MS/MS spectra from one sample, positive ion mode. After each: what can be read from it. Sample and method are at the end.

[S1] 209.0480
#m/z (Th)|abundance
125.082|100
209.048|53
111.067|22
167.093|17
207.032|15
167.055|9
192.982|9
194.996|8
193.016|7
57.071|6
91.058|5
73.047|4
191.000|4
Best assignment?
Reads as siloxane background ion. A better scan would help confirm this. RT = 0.1 min

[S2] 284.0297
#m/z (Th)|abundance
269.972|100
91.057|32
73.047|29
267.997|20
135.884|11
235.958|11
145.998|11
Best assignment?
Reads as inorganic or metal-containing ion. A better scan would help confirm this. RT = 0.3 min

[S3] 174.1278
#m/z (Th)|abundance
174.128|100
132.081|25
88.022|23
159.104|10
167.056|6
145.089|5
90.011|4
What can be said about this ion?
[M+H]+ of C12H15N; a weak lead is 2,2,4-Trimethyl-1,2-dihydroquinoline, CC1=CC(C)(C)Nc2ccccc21 or something close to it. RT = 0.2 min.
Ranked candidates for C12H15N [M+H]+: 2,2,4-Trimethyl-1,2-dihydroquinoline, CC1=CC(C)(C)Nc2ccccc21 (0.41) | other (0.59)
Peak formulas, by exact mass: 132.081 C9H10N+ (loss of C3H6) | 145.089 C10H11N+• | 159.104 C11H13N+• | 174.128 precursor

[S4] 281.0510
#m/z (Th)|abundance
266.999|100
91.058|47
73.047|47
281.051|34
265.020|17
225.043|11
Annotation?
Reads as siloxane background ion. RT = 0.0 min

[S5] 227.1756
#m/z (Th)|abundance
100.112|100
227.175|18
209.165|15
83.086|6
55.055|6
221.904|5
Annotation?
Ion C12H23N2O2+, likely [M+H]+ of C12H22N2O2; structure open. RT = 0.4 min.
Ranked candidates for C12H22N2O2 [M+H]+: 1,8-diazacyclotetradecane-2,7-dione, O=C1CCCCC(=O)NCCCCCCN1 (0.38) | other (0.62)
Peak formulas, by exact mass: 55.055 C4H7+ | 83.086 C6H11+ | 100.112 C6H14N+ | 209.165 C12H21N2O+ (loss of H2O) | 227.175 precursor

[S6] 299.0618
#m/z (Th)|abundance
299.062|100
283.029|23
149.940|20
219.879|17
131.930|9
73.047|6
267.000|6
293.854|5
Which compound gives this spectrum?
Reads as inorganic or metal-containing ion. A better scan would help confirm this. RT = 0.3 min

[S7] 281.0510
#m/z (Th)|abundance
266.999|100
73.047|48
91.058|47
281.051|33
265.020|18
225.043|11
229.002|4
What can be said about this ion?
Reads as siloxane background ion. RT = 0.1 min

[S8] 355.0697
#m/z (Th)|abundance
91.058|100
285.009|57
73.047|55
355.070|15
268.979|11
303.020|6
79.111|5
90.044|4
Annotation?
Reads as siloxane background ion. RT = 0.2 min

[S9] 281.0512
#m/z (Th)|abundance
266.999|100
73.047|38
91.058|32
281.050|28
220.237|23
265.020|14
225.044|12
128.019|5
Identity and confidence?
Reads as siloxane background ion. RT = 0.3 min

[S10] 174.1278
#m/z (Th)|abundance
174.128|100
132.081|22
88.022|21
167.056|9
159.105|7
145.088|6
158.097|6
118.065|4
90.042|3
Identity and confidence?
Likely 2,2,4-Trimethyl-1,2-dihydroquinoline, CC1=CC(C)(C)Nc2ccccc21 or a close isomer (C12H15N, [M+H]+). RT = 0.1 min.
Ranked candidates for C12H15N [M+H]+: 2,2,4-Trimethyl-1,2-dihydroquinoline, CC1=CC(C)(C)Nc2ccccc21 (0.42) | other (0.58)
Peak formulas, by exact mass: 118.065 C8H8N+ (loss of C4H8) | 132.081 C9H10N+ (loss of C3H6) | 145.088 C10H11N+• | 158.097 C11H12N+ (loss of CH4) | 159.105 C11H13N+• | 174.128 precursor

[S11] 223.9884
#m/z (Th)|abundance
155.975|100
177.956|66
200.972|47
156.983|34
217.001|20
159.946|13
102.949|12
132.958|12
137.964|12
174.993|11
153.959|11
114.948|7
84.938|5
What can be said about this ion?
Reads as inorganic or metal-containing ion. RT = 0.3 min

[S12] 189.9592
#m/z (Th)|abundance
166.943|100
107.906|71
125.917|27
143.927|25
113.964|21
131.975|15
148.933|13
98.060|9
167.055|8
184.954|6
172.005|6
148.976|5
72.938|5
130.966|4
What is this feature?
Reads as inorganic or metal-containing ion. RT = 0.4 min

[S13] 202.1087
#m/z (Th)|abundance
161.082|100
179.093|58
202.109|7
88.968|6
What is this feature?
Ion formula probably C10H12N5+. RT = 0.2 min.
Peak formulas, by exact mass: 161.082 C8H9N4+ (loss of C2H3N) | 202.109 precursor

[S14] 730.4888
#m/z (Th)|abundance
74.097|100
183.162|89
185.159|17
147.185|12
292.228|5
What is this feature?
Tentative formulas, best first: C42H68NO9+ (score 0.52, explains 63%). Top candidate: [M+H]+ of C42H67NO9. Under C42H68NO9+: fragments: 292.228 C18H30NO2+, 74.097 C4H12N+. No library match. RT = 0.3 min

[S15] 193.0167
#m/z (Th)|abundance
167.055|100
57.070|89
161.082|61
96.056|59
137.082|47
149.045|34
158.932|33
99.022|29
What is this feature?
Probably not a sample metabolite as such: magnesium adduct ion, MgC8H9O2S+. A better scan would help confirm this. RT = 0.1 min

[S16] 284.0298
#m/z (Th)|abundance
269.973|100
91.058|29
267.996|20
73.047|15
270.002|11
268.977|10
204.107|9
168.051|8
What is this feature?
Reads as inorganic or metal-containing ion. A better scan would help confirm this. RT = 0.2 min

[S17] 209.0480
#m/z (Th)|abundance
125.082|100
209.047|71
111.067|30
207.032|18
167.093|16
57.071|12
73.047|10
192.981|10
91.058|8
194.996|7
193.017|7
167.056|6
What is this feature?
Reads as siloxane background ion. A better scan would help confirm this. RT = 0.0 min

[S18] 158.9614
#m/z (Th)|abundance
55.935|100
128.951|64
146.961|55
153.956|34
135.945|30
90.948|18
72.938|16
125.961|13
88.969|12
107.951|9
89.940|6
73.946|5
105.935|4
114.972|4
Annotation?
Reads as inorganic or metal-containing ion. RT = 0.3 min

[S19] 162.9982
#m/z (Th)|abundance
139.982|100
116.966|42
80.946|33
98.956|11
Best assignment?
Reads as inorganic or metal-containing ion. RT = 0.4 min

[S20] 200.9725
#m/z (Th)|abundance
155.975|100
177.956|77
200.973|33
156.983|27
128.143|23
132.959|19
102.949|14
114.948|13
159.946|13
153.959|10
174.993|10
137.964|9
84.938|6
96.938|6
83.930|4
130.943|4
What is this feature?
Reads as inorganic or metal-containing ion. RT = 0.4 min

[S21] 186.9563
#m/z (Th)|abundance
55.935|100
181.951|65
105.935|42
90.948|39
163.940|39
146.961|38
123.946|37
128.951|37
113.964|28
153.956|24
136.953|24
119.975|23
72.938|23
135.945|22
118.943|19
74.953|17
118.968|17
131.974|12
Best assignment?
Reads as inorganic or metal-containing ion. RT = 0.4 min

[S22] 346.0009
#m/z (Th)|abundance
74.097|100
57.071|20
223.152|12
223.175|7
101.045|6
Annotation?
Reads as inorganic or metal-containing ion. A better scan would help confirm this. RT = 0.4 min

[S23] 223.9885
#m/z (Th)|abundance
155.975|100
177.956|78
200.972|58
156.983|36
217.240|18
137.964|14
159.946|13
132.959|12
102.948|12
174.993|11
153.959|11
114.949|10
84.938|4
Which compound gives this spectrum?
Reads as inorganic or metal-containing ion. RT = 0.4 min

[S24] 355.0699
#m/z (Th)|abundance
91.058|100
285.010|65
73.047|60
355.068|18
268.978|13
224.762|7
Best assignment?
Reads as siloxane background ion. RT = 0.1 min

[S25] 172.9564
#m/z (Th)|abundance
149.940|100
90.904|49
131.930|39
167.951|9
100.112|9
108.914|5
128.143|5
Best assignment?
Reads as inorganic or metal-containing ion. RT = 0.3 min

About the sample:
Source given for the study: environmental samples
MS platform: Q Exactive
Material: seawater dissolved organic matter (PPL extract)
Method: LC-MS/MS positive mode, Q Exactive
Setting: shipboard incubation experiment
Title: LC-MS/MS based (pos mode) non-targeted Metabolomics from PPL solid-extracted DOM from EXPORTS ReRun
Tags: dom, EXPORTS, Marine Metabolomics
